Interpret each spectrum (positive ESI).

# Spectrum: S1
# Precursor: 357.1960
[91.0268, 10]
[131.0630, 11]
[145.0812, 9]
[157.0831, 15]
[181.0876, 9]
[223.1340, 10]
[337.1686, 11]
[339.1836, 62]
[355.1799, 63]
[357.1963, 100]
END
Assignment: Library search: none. No confident formula. Mass differences fit H2O to 339.1836. Retention time: 176 s.

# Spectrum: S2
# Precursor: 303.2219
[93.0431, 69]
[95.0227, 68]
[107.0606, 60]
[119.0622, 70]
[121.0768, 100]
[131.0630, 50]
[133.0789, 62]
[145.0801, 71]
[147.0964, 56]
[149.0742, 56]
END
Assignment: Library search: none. No confident formula. Retention time: 177 s.

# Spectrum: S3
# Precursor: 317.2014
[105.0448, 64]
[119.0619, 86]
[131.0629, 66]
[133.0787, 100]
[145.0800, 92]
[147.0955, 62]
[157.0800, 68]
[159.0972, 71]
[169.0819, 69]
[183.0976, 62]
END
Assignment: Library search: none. No confident formula. Small ions: 105.0448 C6H5N2+. Retention time: 178 s.

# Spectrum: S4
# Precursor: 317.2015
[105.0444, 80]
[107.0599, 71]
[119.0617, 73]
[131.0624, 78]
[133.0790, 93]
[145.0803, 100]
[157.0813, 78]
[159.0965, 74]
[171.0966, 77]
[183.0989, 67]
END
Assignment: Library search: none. No confident formula. Small ions: 107.0599 C6H7N2+, 105.0444 C6H5N2+. Retention time: 179 s.

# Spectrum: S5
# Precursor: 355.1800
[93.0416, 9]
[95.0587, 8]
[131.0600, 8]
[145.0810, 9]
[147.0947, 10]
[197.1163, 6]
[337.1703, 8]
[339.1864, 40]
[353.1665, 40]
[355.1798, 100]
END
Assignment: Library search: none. No confident formula. Small ions: 131.0600 C8H7N2+. Retention time: 180 s.

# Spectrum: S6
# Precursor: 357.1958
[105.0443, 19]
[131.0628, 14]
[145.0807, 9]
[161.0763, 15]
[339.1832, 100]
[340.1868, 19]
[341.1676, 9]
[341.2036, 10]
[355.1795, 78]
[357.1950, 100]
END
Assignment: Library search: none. No confident formula. Small ions: 105.0443 C6H5N2+. Retention time: 181 s.

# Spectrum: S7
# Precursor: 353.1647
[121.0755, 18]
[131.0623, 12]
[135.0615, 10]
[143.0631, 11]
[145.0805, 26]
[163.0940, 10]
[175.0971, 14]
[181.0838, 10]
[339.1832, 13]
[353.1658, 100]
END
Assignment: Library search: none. No confident formula. Small ions: 121.0755 C7H9N2+. Retention time: 181 s.

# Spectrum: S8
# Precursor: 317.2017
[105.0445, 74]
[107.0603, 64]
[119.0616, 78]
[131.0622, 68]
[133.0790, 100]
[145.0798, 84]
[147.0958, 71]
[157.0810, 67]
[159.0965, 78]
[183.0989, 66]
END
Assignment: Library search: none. No confident formula. Small ions: 107.0603 C6H7N2+, 105.0445 C6H5N2+. Retention time: 184 s.

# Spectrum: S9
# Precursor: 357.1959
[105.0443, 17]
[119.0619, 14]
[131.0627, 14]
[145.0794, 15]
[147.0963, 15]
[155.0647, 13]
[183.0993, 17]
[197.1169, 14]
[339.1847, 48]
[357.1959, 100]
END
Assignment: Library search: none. No confident formula. Mass differences fit H2O to 339.1847. Small ions: 105.0443 C6H5N2+. Retention time: 184 s.

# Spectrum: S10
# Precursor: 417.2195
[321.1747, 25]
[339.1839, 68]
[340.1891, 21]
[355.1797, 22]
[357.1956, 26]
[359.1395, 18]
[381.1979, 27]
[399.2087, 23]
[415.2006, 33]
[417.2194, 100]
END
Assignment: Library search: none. No confident formula. Mass differences fit H2O to 399.2087, 2 H2O to 381.1979. Retention time: 186 s.

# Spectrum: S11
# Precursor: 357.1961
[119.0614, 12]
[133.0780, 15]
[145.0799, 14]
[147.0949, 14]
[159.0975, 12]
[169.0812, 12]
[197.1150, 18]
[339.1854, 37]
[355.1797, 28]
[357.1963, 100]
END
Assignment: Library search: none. No confident formula. Mass differences fit H2O to 339.1854. Retention time: 186 s.

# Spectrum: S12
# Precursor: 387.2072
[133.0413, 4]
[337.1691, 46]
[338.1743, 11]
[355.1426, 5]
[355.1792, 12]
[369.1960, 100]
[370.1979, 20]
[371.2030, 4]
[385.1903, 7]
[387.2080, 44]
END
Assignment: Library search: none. No confident formula. Mass differences fit H2O to 369.1960, CH4O to 355.1792. Retention time: 187 s.

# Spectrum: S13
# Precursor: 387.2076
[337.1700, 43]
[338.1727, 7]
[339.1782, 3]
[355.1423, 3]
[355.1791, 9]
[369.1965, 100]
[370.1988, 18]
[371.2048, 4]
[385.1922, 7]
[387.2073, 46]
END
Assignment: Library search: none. Tentative formulas, best first: C25H27N2O2+ 0.87. The first would be C25H26N2O2 as [M+H]+. If C25H27N2O2+: main product ions: 369.1965 C25H25N2O+, 337.1700 C24H21N2+. Mass differences fit H2O to 369.1965. Retention time: 187 s.

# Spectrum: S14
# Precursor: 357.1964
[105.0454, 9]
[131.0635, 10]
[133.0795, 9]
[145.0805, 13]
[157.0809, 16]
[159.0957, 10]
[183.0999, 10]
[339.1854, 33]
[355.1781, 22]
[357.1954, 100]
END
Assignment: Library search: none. No confident formula. Mass differences fit H2O to 339.1854. Retention time: 188 s.

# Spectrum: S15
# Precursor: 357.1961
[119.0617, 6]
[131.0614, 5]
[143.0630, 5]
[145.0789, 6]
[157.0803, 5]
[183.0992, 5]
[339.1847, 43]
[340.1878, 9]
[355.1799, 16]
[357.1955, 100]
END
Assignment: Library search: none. Tentative formulas, best first: C16H29N4O3S+ 0.13. Mass differences fit H2O to 339.1847. Retention time: 189 s.

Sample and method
Organism: Sarcophyton glaucum
Acquired on: maXis
This injection: latitude and longitude as deposited: 7.18 N, 134.36 E; setting: Wonder Channel; material: soft coral crude extract; extract: dichloromethane-methanol (1:1); method: C18 reverse phase, ESI positive, maXis; strain: S. glaucum clade F
Dataset: Sarcophyton coral samples from Palau
Keywords: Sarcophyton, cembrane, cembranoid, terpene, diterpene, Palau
